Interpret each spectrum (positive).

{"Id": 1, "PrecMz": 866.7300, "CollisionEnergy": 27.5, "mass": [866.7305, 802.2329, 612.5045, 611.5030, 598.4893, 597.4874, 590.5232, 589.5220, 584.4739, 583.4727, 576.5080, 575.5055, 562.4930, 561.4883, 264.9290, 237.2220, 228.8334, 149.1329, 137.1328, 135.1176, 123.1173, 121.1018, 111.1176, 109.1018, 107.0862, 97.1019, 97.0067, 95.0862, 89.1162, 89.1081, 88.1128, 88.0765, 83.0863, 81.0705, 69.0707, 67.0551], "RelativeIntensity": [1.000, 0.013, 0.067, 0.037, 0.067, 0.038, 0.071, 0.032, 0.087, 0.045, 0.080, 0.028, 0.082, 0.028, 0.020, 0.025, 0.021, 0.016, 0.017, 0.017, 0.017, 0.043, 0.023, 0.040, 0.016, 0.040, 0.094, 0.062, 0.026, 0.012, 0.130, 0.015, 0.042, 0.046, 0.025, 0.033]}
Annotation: The ion is C54H98NaO6+. Likely class: Glycerolipids. The selected precursor is its M+1 isotope peak. Eluted at 1183 s.

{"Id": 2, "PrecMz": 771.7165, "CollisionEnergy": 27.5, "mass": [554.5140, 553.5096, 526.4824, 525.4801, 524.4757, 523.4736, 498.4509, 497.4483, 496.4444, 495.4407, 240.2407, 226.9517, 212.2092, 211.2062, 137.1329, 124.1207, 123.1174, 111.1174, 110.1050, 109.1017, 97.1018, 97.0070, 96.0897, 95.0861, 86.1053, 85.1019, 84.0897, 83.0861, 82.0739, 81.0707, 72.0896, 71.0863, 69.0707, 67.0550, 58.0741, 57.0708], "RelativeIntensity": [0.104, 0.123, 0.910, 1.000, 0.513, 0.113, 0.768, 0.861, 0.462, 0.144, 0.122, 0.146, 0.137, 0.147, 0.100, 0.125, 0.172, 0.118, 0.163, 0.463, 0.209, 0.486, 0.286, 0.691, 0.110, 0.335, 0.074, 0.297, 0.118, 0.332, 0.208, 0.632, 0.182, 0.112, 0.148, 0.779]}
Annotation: Low-mass fragments fit 137.1329 C10H17+, 123.1174 C9H15+, 111.1174 C8H15+, 109.1017 C8H13+, 97.1018 C7H13+, 95.0861 C7H11+, 85.1019 C6H13+, 83.0861 C6H11+, 81.0707 C6H9+, 71.0863 C5H11+, 69.0707 C5H9+, 67.0550 C5H7+, 57.0708 C4H9+. Formula: undetermined. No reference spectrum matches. Eluted at 1178 s.

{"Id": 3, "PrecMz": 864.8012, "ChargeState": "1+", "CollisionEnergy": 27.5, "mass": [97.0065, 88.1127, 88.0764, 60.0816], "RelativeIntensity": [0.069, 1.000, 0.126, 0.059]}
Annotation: Ion formula probably C54H106NO6+. Likely class: Glycerolipids. Eluted at 1178 s.

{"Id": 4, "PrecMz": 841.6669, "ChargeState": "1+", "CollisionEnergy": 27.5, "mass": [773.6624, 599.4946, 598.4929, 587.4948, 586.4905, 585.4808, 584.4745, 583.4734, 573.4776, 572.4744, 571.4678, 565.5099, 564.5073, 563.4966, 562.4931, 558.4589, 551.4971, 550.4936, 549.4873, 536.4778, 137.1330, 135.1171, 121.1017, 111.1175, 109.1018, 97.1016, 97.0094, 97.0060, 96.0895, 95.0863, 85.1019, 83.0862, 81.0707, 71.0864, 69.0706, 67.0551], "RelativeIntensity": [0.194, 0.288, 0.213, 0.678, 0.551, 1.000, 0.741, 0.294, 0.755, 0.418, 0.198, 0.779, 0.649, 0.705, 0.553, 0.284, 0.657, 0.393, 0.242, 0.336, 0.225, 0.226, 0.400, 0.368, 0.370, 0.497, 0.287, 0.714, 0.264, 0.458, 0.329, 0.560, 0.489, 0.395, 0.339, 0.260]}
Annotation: The ion is C51H94KO6+. This ion alone may not settle the call. Eluted at 1192 s.

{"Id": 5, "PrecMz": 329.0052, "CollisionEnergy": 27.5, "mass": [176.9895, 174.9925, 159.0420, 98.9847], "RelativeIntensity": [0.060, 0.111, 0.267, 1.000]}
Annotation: Ion formula probably C9H19Cl3O4P+. The selected precursor is its M+2 isotope peak. Eluted at 1190 s.

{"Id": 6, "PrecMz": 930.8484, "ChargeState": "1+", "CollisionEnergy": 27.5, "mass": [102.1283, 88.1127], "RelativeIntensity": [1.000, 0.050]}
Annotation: Low-mass fragments fit 102.1283 C6H16N+, 88.1127 C5H14N+. Formula: undetermined. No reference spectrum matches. Eluted at 1181 s.

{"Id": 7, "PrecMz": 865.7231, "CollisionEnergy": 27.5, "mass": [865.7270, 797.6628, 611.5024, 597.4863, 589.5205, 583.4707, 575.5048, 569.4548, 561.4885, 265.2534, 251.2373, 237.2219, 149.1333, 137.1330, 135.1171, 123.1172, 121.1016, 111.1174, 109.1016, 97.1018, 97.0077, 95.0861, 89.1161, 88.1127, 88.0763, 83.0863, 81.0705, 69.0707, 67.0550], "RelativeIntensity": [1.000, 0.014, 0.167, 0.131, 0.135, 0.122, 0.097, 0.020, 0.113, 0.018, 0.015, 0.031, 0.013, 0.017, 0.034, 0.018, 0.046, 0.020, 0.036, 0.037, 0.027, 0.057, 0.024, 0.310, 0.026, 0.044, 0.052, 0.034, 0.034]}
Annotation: The ion is C54H98NaO6+. Likely class: Glycerolipids. A better scan would help confirm this. Eluted at 1180 s.
Peaks:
865.7270 C54H98NaO6+ precursor
797.6628 C49H90NaO6+ loss of C5H8
611.5024 C38H68NaO4+
597.4863 C37H66NaO4+
583.4707 C36H64NaO4+
569.4548 C35H62NaO4+
265.2534 C18H33O+
251.2373 C17H31O+
237.2219 C16H29O+
149.1333 C11H17+
137.1330 C10H17+
135.1171 C10H15+
123.1172 C9H15+
121.1016 C9H13+
111.1174 C8H15+
109.1016 C8H13+
97.1018 C7H13+
95.0861 C7H11+
83.0863 C6H11+
81.0705 C6H9+
69.0707 C5H9+
67.0550 C5H7+

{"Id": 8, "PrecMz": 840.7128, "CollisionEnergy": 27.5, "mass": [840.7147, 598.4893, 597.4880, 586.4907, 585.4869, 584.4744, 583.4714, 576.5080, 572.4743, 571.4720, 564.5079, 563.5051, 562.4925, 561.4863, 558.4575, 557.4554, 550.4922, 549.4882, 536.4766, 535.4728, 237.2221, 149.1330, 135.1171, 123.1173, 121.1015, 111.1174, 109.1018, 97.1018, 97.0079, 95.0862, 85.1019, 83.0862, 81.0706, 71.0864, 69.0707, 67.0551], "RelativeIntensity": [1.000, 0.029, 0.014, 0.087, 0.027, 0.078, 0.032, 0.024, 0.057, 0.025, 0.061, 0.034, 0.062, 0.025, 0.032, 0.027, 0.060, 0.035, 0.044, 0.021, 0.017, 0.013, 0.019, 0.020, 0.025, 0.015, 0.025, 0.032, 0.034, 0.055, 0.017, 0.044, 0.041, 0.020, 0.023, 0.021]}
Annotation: Ion formula probably C52H96NaO6+. Likely class: Glycerolipids. The selected precursor is its M+1 isotope peak. Eluted at 1186 s.

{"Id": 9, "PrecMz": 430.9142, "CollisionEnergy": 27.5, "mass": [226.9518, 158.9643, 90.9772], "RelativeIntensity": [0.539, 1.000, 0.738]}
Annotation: Reads as salt cluster ion (C6H6O12Na7+). Eluted at 1191 s.

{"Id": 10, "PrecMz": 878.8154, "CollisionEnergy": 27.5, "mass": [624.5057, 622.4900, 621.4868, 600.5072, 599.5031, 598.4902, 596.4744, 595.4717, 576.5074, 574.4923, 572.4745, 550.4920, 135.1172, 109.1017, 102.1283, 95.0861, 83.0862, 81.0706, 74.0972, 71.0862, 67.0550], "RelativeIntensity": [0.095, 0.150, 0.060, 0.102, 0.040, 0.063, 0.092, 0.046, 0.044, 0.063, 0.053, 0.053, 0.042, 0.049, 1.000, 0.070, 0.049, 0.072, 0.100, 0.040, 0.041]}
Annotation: Ion formula probably C55H108NO6+. Likely class: Glycerolipids. The spectrum may be mixed. Eluted at 1180 s.
Peaks:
135.1172 C10H15+
109.1017 C8H13+
95.0861 C7H11+
83.0862 C6H11+
81.0706 C6H9+
71.0862 C5H11+
67.0550 C5H7+

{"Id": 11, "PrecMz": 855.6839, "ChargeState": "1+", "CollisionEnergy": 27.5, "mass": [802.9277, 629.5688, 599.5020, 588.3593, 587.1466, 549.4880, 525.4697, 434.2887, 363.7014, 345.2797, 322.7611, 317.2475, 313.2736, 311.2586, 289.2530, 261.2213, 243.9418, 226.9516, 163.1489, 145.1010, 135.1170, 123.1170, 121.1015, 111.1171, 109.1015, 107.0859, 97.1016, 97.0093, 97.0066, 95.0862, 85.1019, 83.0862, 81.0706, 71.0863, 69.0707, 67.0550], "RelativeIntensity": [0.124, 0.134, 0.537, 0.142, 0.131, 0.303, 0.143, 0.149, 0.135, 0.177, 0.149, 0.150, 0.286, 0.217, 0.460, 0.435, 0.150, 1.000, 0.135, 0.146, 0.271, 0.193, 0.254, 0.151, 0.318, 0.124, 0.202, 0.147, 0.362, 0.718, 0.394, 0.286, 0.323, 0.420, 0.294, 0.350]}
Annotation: The ion is C52H96KO6+. Likely class: Glycerolipids. This ion alone may not settle the call. Eluted at 1189 s.
Peaks:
629.5688 C40H78KO2+
549.4880 C35H65O4+
525.4697 C36H61O2+
345.2797 C23H37O2+
317.2475 C21H33O2+
313.2736 C19H37O3+
311.2586 C19H35O3+
289.2530 C20H33O+
261.2213 C18H29O+
163.1489 C12H19+
145.1010 C11H13+
135.1170 C10H15+
123.1170 C9H15+
121.1015 C9H13+
111.1171 C8H15+
109.1015 C8H13+
107.0859 C8H11+
97.1016 C7H13+
95.0862 C7H11+
85.1019 C6H13+
83.0862 C6H11+
81.0706 C6H9+
71.0863 C5H11+
69.0707 C5H9+
67.0550 C5H7+

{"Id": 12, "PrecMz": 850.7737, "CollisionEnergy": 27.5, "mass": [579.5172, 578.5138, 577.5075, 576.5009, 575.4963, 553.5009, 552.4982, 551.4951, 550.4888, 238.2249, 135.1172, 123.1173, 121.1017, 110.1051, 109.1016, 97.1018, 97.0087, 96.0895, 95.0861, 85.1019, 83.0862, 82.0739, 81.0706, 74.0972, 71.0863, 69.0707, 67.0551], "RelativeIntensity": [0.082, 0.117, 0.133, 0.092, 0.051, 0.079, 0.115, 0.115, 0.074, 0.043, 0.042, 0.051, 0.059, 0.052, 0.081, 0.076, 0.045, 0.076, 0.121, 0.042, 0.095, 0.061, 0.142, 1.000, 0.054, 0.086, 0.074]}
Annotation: Ion formula probably C53H102NO6+. The selected precursor is its M+2 isotope peak. Eluted at 1176 s.

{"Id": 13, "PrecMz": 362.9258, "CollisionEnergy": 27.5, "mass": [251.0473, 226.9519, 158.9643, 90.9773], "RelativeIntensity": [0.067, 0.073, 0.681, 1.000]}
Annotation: Reads as salt cluster ion (C5H5O10Na6+). Eluted at 1193 s.

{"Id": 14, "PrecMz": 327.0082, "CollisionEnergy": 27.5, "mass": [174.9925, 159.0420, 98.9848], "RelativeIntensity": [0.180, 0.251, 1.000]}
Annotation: Ion formula probably C9H19Cl3O4P+. Eluted at 1190 s.

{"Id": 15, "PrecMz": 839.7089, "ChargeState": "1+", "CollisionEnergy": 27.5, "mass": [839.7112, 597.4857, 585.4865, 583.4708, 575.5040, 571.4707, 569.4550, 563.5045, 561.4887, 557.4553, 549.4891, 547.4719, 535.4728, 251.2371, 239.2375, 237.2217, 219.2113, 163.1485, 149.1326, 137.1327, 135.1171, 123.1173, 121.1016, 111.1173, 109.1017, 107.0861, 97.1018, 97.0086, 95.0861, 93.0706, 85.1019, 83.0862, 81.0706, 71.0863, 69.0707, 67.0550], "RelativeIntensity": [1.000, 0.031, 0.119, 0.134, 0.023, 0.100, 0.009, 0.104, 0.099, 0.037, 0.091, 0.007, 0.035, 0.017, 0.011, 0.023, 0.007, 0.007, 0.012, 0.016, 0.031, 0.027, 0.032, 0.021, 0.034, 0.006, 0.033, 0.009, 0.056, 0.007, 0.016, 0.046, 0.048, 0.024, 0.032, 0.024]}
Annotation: Ion formula probably C52H96NaO6+. Eluted at 1192 s.
Peaks:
839.7112 C52H96NaO6+ precursor
597.4857 C37H66NaO4+
585.4865 C36H66NaO4+
583.4708 C36H64NaO4+
571.4707 C35H64NaO4+
569.4550 C35H62NaO4+
557.4553 C34H62NaO4+
251.2371 C17H31O+
239.2375 C16H31O+
237.2217 C16H29O+
219.2113 C16H27+
163.1485 C12H19+
149.1326 C11H17+
137.1327 C10H17+
135.1171 C10H15+
123.1173 C9H15+
121.1016 C9H13+
111.1173 C8H15+
109.1017 C8H13+
107.0861 C8H11+
97.1018 C7H13+
95.0861 C7H11+
93.0706 C7H9+
85.1019 C6H13+
83.0862 C6H11+
81.0706 C6H9+
71.0863 C5H11+
69.0707 C5H9+
67.0550 C5H7+

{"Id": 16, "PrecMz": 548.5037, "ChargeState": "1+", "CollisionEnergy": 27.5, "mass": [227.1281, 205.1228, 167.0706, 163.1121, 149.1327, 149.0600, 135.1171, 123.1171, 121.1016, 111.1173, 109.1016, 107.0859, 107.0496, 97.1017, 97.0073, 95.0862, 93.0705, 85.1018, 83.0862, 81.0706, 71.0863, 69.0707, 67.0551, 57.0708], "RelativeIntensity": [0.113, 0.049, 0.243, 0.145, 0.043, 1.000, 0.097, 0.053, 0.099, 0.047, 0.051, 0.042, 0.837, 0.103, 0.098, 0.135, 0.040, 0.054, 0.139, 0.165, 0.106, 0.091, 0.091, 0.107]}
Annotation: [M+NH4]+ of C35H62O3; probably Irganox 1076, CCCCCCCCCCCCCCCCCCOC(=O)CCc1cc(C(C)(C)C)c(O)c(C(C)(C)C)c1 or a near isomer. Likely class: Fatty Acyls. Eluted at 1177 s.
Chance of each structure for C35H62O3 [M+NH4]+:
Irganox 1076, CCCCCCCCCCCCCCCCCCOC(=O)CCc1cc(C(C)(C)C)c(O)c(C(C)(C)C)c1 (79%)
not listed (21%)
Peaks:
205.1228 C13H17O2+
167.0706 C9H11O3+
163.1121 C11H15O+
149.1327 C11H17+
149.0600 C9H9O2+
135.1171 C10H15+
123.1171 C9H15+
121.1016 C9H13+
111.1173 C8H15+
109.1016 C8H13+
107.0859 C8H11+
107.0496 C7H7O+
97.1017 C7H13+
95.0862 C7H11+
93.0705 C7H9+
85.1018 C6H13+
83.0862 C6H11+
81.0706 C6H9+
71.0863 C5H11+
69.0707 C5H9+
67.0551 C5H7+
57.0708 C4H9+

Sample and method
Species: Homo sapiens
Acquired on: Thermo Q Exactive Orbitrap
Strain: TERT-hWA
Material: Adipocyte spheroids
Time: day 12
Extract: hexane phase
Method: hexane phase; reversed phase C18; positive mode
Treatment: adipogenic differentiation cocktail
Dataset: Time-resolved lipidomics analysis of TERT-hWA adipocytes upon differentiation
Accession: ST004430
